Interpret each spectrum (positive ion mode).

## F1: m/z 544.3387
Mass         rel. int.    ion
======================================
104.104      194
124.994      54
146.981      53           C2H5NaO4P+
161.123      37
184.071      999
185.077      37
483.222      66
485.271      91
487.268      46
544.342      64
Best ion formula, uncertain: C26H52NNaO7P+. Likely class: Glycerophospholipids. Estimated probability 0.61. RT 6.7 min.

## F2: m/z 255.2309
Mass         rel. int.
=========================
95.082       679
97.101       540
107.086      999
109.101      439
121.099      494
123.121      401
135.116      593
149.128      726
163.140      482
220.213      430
Ion C16H31O2+, likely [M+H]+ of C16H30O2; structure open. Much of the strong signal is not assigned to this ion. RT 7.0 min.

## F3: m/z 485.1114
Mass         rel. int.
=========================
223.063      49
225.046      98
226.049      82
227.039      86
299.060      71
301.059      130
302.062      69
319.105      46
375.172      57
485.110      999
Best ion formula, uncertain: C23H21F3N2NaO3S+. This ion alone may not settle the call. Estimated probability 0.87. RT 7.0 min.

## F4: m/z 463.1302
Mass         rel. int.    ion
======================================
167.058      120          C11H7N2+
223.038      123
223.066      496
224.057      130
225.044      923
226.038      151
227.024      164
285.005      160
286.013      127
299.058      999
Best ion formula, uncertain: C23H22F3N2O3S+. Estimated probability 0.81. RT 7.1 min.

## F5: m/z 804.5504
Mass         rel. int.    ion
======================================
146.979      336
184.072      999          C5H15NO4P+
185.079      121          C9H13O4+
599.474      60           C35H68O5P+
599.514      64
621.485      286
622.496      120
745.484      175
747.500      60
804.551      113          C46H79NO8P+ (precursor)
Likely the lipid PC 38:7 (C46H78NO8P, [M+H]+). Estimated probability 0.89. RT 7.3 min.

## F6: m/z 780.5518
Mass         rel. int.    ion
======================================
146.981      999          C2H5NaO4P+
184.072      954
575.505      240
576.508      111
597.486      574
598.487      219
599.492      122
721.475      340          C39H71NaO8P+ loss of C3H9N
722.478      152
780.556      368          C42H80NNaO8P+ (precursor)
Best ion formula, uncertain: C42H80NNaO8P+. Estimated probability 0.62. RT 7.5 min.

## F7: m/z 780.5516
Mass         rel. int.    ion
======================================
146.981      999          C2H5NaO4P+
184.073      833
575.502      247
576.506      117
597.484      602
598.489      274
599.498      131
721.479      395          C39H71NaO8P+ loss of C3H9N
722.482      194
780.551      352          C42H80NNaO8P+ (precursor)
Ion C42H80NNaO8P+, likely [M+Na]+ of C42H80NO8P; structure open. Likely class: Glycerophospholipids. Estimated probability 0.73. RT 7.5 min.

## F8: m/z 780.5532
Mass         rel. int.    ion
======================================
146.980      999          C2H5NaO4P+
184.073      564
575.502      200
577.520      143
597.484      322
598.491      189
599.500      201
721.477      253          C39H71NaO8P+ loss of C3H9N
723.494      148          C39H73NaO8P+ loss of C3H7N
780.554      232          C42H80NNaO8P+ (precursor)
Ion C42H80NNaO8P+, likely [M+Na]+ of C42H80NO8P; structure open. Estimated probability 0.72. RT 8.0 min.

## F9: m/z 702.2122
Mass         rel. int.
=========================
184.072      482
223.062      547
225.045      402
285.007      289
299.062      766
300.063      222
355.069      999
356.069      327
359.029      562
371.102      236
Reads as siloxane background ion. Estimated probability 0.95. RT 8.5 min.

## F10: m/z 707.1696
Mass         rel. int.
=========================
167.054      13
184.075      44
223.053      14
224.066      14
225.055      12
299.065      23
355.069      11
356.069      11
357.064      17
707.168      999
Reads as siloxane background ion. This scan alone may not settle the call. Estimated probability 0.93. RT 8.5 min.

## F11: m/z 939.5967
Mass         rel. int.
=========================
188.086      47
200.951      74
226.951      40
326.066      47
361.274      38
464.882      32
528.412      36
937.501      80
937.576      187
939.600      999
Best ion formula, uncertain: C51H88O13P+. This scan alone may not settle the call. RT 8.6 min.

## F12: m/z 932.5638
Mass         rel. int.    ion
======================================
164.007      59           C2H8NNaO4P+
206.018      177
228.084      65
290.040      458
308.052      253
326.060      999
327.062      120
727.455      150
896.547      55
932.555      88           C49H84NNaO12P+ (precursor)
Best ion formula, uncertain: C49H84NNaO12P+. Likely class: Glycerophospholipids. Estimated probability 0.69. RT 8.7 min.
Possible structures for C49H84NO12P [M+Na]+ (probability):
- CCC=CCC=CCC=CCC=CCC=CCC=CCCC(=O)OC(COC=CCCCCCCCCCCCCCC)COP(=O)(O)OCCNCC1(O)OCC(O)C(O)C1O 45%
- something else 55%

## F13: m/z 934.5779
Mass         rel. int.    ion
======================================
188.085      95
206.018      191
290.039      305          C10H13NO7P+
308.047      233
326.061      999
609.525      90           C41H69O3+
633.524      171
729.489      112
730.491      90
934.580      130          C51H85NO12P+ (precursor)
Best ion formula, uncertain: C51H85NO12P+. This ion alone may not settle the call. Estimated probability 0.53. RT 8.8 min.

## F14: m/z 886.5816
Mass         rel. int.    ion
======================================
133.098      282
188.088      747
220.037      331
261.259      310
264.275      301
279.266      951          C19H35O+
361.270      372          C23H37O3+
562.295      341          C23H49NO12P+
583.504      999          C39H67O3+
584.518      593
Best ion formula, uncertain: C47H85NO12P+. This ion alone may not settle the call. Estimated probability 0.54. RT 8.8 min.

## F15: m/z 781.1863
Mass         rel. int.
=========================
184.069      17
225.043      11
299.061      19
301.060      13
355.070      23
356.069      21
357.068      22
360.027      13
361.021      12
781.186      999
Reads as siloxane background ion. Estimated probability 0.95. RT 8.9 min.

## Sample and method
Source given for the study: animalia
MS platform: maXis
Preparation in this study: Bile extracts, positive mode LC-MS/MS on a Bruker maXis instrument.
Material: bile
Method: positive mode LC-MS/MS, maXis
Project: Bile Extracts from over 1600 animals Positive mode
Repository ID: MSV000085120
